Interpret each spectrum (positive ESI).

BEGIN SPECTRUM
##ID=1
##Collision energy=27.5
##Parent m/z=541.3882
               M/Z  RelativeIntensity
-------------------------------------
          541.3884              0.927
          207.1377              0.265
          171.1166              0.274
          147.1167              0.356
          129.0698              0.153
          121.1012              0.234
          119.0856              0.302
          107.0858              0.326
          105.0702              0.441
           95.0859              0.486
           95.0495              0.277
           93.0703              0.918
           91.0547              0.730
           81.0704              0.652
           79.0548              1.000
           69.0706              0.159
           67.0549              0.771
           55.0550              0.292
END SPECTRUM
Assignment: Ion formula probably C34H53O5+.
Peak formulas, by exact mass: m/z 55.0550 C4H7+; m/z 67.0549 C5H7+; m/z 69.0706 C5H9+; m/z 79.0548 C6H7+; m/z 81.0704 C6H9+; m/z 91.0547 C7H7+; m/z 93.0703 C7H9+; m/z 95.0495 C6H7O+; m/z 95.0859 C7H11+; m/z 105.0702 C8H9+; m/z 107.0858 C8H11+; m/z 119.0856 C9H11+; m/z 121.1012 C9H13+; m/z 129.0698 C10H9+; m/z 147.1167 C11H15+; m/z 171.1166 C13H15+; m/z 207.1377 C13H19O2+; m/z 541.3884 C34H53O5+ precursor

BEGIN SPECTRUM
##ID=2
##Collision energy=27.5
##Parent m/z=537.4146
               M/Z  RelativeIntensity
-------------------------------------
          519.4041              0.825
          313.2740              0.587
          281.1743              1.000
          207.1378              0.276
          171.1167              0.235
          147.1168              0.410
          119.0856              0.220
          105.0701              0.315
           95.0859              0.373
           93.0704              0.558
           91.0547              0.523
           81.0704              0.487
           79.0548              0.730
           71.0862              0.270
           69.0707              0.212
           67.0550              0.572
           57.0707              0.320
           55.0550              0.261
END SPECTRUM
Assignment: Ion formula probably C32H57O6+.
Peak formulas, by exact mass: m/z 55.0550 C4H7+; m/z 57.0707 C4H9+; m/z 67.0550 C5H7+; m/z 69.0707 C5H9+; m/z 71.0862 C5H11+; m/z 79.0548 C6H7+; m/z 81.0704 C6H9+; m/z 91.0547 C7H7+; m/z 93.0704 C7H9+; m/z 95.0859 C7H11+; m/z 105.0701 C8H9+; m/z 119.0856 C9H11+; m/z 147.1168 C11H15+; m/z 171.1167 C13H15+; m/z 207.1378 C13H19O2+; m/z 281.1743 C16H25O4+; m/z 313.2740 C19H37O3+; m/z 519.4041 C32H55O5+ (loss of H2O)

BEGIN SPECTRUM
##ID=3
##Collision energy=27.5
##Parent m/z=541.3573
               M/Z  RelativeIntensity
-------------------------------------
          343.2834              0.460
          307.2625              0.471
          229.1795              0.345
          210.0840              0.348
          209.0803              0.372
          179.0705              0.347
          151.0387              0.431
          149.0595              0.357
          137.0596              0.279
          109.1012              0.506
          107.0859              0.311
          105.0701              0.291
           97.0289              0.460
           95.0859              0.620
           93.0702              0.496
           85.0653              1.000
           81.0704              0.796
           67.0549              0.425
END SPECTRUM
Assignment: Ion formula probably C26H53O11+.
Peak formulas, by exact mass: m/z 67.0549 C5H7+; m/z 81.0704 C6H9+; m/z 85.0653 C5H9O+; m/z 93.0702 C7H9+; m/z 95.0859 C7H11+; m/z 97.0289 C5H5O2+; m/z 105.0701 C8H9+; m/z 107.0859 C8H11+; m/z 109.1012 C8H13+; m/z 137.0596 C8H9O2+; m/z 149.0595 C9H9O2+; m/z 151.0387 C8H7O3+; m/z 179.0705 C10H11O3+; m/z 209.0803 C11H13O4+; m/z 229.1795 C13H25O3+; m/z 343.2834 C20H39O4+

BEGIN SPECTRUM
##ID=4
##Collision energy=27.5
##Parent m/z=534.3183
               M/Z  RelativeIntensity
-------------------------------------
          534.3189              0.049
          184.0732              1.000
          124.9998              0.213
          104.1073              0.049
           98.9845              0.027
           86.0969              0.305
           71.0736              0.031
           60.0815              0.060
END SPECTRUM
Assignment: Probably PC 18:2, C26H48NO8P, as [M+H]+.
Peak formulas, by exact mass: m/z 60.0815 C3H10N+; m/z 86.0969 C5H12N+; m/z 104.1073 C5H14NO+; m/z 124.9998 C2H6O4P+; m/z 184.0732 C5H15NO4P+; m/z 534.3189 C26H49NO8P+ precursor

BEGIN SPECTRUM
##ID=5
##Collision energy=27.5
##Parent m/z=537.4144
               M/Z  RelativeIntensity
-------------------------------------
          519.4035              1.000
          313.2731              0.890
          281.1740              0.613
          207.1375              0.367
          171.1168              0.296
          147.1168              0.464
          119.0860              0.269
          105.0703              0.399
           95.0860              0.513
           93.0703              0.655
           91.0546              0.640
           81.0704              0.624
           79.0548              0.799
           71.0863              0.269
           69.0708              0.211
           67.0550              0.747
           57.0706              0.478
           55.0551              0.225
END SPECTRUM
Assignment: Ion formula probably C32H57O6+.
Peak formulas, by exact mass: m/z 55.0551 C4H7+; m/z 57.0706 C4H9+; m/z 67.0550 C5H7+; m/z 69.0708 C5H9+; m/z 71.0863 C5H11+; m/z 79.0548 C6H7+; m/z 81.0704 C6H9+; m/z 91.0546 C7H7+; m/z 93.0703 C7H9+; m/z 95.0860 C7H11+; m/z 105.0703 C8H9+; m/z 119.0860 C9H11+; m/z 147.1168 C11H15+; m/z 171.1168 C13H15+; m/z 207.1375 C13H19O2+; m/z 281.1740 C16H25O4+; m/z 313.2731 C19H37O3+; m/z 519.4035 C32H55O5+ (loss of H2O)

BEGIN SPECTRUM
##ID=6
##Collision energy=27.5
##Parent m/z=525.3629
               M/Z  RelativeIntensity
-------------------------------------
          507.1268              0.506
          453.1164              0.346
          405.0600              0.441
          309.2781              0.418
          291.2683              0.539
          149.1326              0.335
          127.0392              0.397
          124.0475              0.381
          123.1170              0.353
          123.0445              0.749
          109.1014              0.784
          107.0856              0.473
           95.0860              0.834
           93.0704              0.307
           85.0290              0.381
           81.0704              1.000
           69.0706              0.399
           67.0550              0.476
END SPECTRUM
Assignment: Low-mass fragments fit 149.1326 C11H17+, 127.0392 C6H7O3+, 123.1170 C9H15+, 123.0445 C7H7O2+, 109.1014 C8H13+, 107.0856 C8H11+, 95.0860 C7H11+, 93.0704 C7H9+, 81.0704 C6H9+. Formula: undetermined. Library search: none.

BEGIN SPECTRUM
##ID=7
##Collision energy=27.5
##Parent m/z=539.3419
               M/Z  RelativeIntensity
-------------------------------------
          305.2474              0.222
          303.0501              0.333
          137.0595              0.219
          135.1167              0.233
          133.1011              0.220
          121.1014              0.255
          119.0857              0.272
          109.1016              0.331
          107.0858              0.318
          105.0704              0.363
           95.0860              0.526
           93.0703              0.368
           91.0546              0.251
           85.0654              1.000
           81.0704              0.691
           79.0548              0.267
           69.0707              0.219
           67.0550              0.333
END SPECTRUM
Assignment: Low-mass fragments fit 135.1167 C10H15+, 133.1011 C10H13+, 121.1014 C9H13+, 119.0857 C9H11+, 109.1016 C8H13+, 107.0858 C8H11+, 105.0704 C8H9+, 95.0860 C7H11+, 93.0703 C7H9+, 91.0546 C7H7+, 85.0654 C5H9O+, 81.0704 C6H9+. Formula: undetermined. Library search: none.

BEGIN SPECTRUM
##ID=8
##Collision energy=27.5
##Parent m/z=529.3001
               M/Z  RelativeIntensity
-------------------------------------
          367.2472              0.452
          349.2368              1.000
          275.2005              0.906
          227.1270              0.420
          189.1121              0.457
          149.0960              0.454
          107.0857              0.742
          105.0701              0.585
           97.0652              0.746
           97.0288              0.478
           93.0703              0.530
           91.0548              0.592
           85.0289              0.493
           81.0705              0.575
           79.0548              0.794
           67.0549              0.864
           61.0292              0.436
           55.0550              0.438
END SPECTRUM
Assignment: C27H45O10+; most likely C27H44O10 as [M+H]+. No structure assigned. Class: Fatty Acyls.
Peak formulas, by exact mass: m/z 55.0550 C4H7+; m/z 61.0292 C2H5O2+; m/z 67.0549 C5H7+; m/z 79.0548 C6H7+; m/z 81.0705 C6H9+; m/z 85.0289 C4H5O2+; m/z 91.0548 C7H7+; m/z 93.0703 C7H9+; m/z 97.0288 C5H5O2+; m/z 97.0652 C6H9O+; m/z 105.0701 C8H9+; m/z 107.0857 C8H11+; m/z 149.0960 C10H13O+; m/z 189.1121 C9H17O4+; m/z 227.1270 C12H19O4+; m/z 275.2005 C18H27O2+; m/z 349.2368 C21H33O4+; m/z 367.2472 C21H35O5+
